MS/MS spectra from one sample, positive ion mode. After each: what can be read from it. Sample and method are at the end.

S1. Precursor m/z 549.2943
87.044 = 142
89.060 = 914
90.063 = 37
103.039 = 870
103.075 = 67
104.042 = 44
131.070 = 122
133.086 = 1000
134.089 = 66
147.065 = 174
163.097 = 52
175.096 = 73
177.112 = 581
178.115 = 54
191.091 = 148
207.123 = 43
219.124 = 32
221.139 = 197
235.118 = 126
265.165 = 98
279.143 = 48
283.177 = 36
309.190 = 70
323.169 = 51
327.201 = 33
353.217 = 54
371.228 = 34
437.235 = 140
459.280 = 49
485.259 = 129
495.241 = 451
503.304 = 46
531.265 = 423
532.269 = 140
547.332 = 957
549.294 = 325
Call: Small ions: 103.039 C4H7O3+, 89.060 C4H9O2+, 87.044 C4H7O2+. Possible markers: 89.060 (polyethylene glycol unit). Retention time: 172 s.

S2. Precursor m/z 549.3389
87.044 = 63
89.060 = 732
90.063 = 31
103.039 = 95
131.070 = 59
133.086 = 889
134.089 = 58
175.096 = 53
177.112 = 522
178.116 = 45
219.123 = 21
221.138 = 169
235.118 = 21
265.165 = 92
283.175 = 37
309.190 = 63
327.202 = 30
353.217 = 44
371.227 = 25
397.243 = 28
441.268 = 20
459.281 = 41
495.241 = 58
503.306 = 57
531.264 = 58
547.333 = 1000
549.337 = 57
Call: Small ions: 103.039 C4H7O3+, 89.060 C4H9O2+, 87.044 C4H7O2+. Possible markers: 89.060 (polyethylene glycol unit). Retention time: 173 s.

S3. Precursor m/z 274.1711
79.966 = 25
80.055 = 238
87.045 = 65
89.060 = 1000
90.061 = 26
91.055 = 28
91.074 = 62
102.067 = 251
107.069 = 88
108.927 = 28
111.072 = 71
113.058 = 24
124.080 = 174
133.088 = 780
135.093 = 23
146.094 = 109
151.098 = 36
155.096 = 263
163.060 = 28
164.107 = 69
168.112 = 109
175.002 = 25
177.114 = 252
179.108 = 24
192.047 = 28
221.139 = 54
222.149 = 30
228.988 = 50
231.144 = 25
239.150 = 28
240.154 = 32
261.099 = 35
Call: Small ions: 107.069 C4H11O3+. Retention time: 174 s.

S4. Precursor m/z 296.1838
80.054 = 187
87.044 = 59 C4H7O2+
89.060 = 1000
90.060 = 40
102.068 = 294
107.071 = 38
111.074 = 54
124.080 = 297
131.069 = 25
133.086 = 708
134.091 = 59
146.095 = 86
155.100 = 196
156.105 = 23
164.108 = 22
168.106 = 34
177.113 = 320
178.118 = 58
199.125 = 21
221.136 = 73
265.160 = 24
283.177 = 33
Call: Tentative composition C16H26NO4+. This scan alone may not settle the call. (p = 0.72). Retention time: 179 s.

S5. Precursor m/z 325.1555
87.003 = 17
89.059 = 167
103.040 = 17
124.076 = 25 C7H10NO+
131.048 = 20
133.086 = 156
136.077 = 73
147.040 = 31
161.048 = 17
162.071 = 17
164.070 = 250 C9H10NO2+
164.103 = 31
165.075 = 25
173.080 = 18
177.113 = 88
181.068 = 18
182.080 = 254 C9H12NO3+
183.058 = 41
183.085 = 39
199.126 = 26
204.068 = 16
205.018 = 18
229.111 = 18
239.088 = 17
251.100 = 19
277.062 = 17
284.034 = 17
293.122 = 17
294.151 = 19
318.193 = 63
323.149 = 115
323.654 = 19
325.155 = 1000 C19H21N2O3+ precursor
Call: Tentative composition C19H21N2O3+. (p = 0.58). Retention time: 181 s.

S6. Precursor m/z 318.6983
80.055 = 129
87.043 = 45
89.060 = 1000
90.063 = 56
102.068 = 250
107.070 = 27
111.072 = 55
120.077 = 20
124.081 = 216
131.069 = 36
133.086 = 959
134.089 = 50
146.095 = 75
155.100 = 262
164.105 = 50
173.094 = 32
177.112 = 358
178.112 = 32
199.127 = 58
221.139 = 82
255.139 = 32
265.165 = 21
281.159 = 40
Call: Small ions: 89.060 C4H9O2+. Possible markers: 89.060 (polyethylene glycol unit). Retention time: 183 s.

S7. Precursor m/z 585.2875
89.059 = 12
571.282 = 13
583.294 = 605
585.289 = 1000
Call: Tentative composition C24H50KO13+. This scan alone may not settle the call. Retention time: 173 s.

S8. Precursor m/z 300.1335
103.040 = 22 C4H7O3+
139.052 = 58
146.041 = 86
147.040 = 26
152.062 = 21 C12H8+•
155.044 = 18
159.051 = 44
160.052 = 17
161.064 = 60
163.029 = 65
168.056 = 105 C10H6N3+
174.078 = 30 C10H10N2O+•
177.056 = 36 C13H7N+•
181.039 = 19
181.063 = 73 C11H7N3+•
183.078 = 78 C11H9N3+•
189.046 = 23
196.084 = 42 C9H12N2O3+•
203.077 = 33
205.090 = 48
207.053 = 93
225.064 = 27 C13H9N2O2+ (C3H9NO lost)
225.089 = 37 C13H11N3O+•
227.104 = 81 C13H13N3O+•
233.070 = 40 C15H9N2O+ (CH9NO2 lost)
235.092 = 22
240.111 = 31 C14H14N3O+ (C2H4O2 lost)
247.047 = 16
247.105 = 45
249.114 = 61
251.081 = 63 C15H11N2O2+ (CH7NO lost)
256.106 = 21 C14H14N3O2+ (C2H4O lost)
271.130 = 40 C15H17N3O2+•
277.096 = 37
278.125 = 35
300.135 = 1000 C16H18N3O3+ precursor
Call: Tentative composition C16H18N3O3+. This scan alone may not settle the call. (p = 0.67). Retention time: 175 s.

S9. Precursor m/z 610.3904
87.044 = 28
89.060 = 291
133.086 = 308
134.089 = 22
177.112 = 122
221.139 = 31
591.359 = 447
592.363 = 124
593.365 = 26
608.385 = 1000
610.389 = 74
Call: Small ions: 89.060 C4H9O2+. Possible markers: 89.060 (polyethylene glycol unit). Retention time: 179 s.

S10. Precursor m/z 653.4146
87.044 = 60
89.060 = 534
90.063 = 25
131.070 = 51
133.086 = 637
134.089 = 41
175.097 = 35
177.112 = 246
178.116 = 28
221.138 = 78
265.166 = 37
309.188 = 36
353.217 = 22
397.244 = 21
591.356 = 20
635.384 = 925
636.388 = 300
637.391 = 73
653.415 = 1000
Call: Small ions: 131.070 C6H11O3+, 89.060 C4H9O2+, 87.044 C4H7O2+. Possible markers: 89.060 (polyethylene glycol unit). Retention time: 183 s.

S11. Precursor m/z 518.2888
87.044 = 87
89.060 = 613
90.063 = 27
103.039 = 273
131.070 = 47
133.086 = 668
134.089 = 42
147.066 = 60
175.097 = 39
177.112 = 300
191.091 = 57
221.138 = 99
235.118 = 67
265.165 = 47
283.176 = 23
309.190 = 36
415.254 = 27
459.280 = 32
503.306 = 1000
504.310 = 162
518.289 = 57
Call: Small ions: 103.039 C4H7O3+, 89.060 C4H9O2+, 87.044 C4H7O2+. Possible markers: 89.060 (polyethylene glycol unit). Retention time: 170 s.

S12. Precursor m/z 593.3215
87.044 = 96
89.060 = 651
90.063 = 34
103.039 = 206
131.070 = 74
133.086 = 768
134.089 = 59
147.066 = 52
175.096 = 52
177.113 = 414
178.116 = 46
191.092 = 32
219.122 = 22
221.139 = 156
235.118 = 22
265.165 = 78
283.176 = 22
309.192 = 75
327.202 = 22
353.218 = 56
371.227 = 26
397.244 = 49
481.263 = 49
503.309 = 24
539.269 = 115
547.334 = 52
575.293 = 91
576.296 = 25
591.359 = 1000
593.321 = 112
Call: Small ions: 131.070 C6H11O3+, 103.039 C4H7O3+, 89.060 C4H9O2+, 87.044 C4H7O2+. Possible markers: 89.060 (polyethylene glycol unit). Retention time: 177 s.

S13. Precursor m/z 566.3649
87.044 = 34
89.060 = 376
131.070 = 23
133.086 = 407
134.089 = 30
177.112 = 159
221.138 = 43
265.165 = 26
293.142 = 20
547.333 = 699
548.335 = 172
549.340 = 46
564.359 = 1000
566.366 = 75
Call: Small ions: 89.060 C4H9O2+. Possible markers: 89.060 (polyethylene glycol unit). Retention time: 175 s.

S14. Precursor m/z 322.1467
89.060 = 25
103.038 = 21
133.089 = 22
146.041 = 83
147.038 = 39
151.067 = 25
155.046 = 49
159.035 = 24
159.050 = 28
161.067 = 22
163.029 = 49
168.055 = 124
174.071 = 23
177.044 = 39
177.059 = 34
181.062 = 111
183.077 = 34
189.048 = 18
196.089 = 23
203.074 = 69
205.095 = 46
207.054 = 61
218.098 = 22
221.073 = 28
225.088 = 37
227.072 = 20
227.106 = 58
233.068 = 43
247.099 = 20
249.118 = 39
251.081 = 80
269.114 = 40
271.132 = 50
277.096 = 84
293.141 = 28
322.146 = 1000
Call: Small ions: 103.038 C4H7O3+, 89.060 C4H9O2+. Possible markers: 89.060 (polyethylene glycol unit). Retention time: 180 s.

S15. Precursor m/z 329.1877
87.044 = 44 C4H7O2+
89.060 = 1000
90.063 = 41
91.070 = 24
103.037 = 25
107.070 = 33
111.072 = 21
124.082 = 42
133.086 = 544
134.091 = 59
135.097 = 30
144.078 = 407
166.091 = 237
167.098 = 39
175.095 = 26
177.055 = 22
177.114 = 271
178.115 = 31
181.061 = 24
183.079 = 37
188.105 = 237
203.069 = 21
210.118 = 71
217.099 = 30
219.081 = 21
221.140 = 90
222.146 = 22
225.084 = 23
232.132 = 35
265.166 = 45
278.123 = 23
283.173 = 54
309.192 = 21
318.700 = 27
Call: Tentative composition C19H25N2O3+. This scan alone may not settle the call. (p = 0.77). Retention time: 183 s.

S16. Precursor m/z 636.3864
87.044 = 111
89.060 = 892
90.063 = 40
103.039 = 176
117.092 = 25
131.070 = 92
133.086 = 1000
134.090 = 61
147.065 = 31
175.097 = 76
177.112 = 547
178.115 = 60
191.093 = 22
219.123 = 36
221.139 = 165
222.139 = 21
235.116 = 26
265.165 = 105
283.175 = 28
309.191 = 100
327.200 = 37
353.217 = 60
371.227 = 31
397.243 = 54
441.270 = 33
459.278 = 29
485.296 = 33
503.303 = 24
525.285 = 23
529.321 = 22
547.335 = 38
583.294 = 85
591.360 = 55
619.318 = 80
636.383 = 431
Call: Small ions: 103.039 C4H7O3+, 89.060 C4H9O2+, 87.044 C4H7O2+. Possible markers: 89.060 (polyethylene glycol unit). Retention time: 182 s.

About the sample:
Organism or sample type: Homo sapiens
Instrument: maXis
Study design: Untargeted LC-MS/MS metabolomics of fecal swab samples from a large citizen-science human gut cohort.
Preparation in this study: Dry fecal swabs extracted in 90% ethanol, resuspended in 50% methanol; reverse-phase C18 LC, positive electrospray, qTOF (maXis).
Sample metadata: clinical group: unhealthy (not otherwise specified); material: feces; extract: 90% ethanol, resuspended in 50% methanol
Dataset: AmericanGut3K dataset
Keywords: Fecal
MassIVE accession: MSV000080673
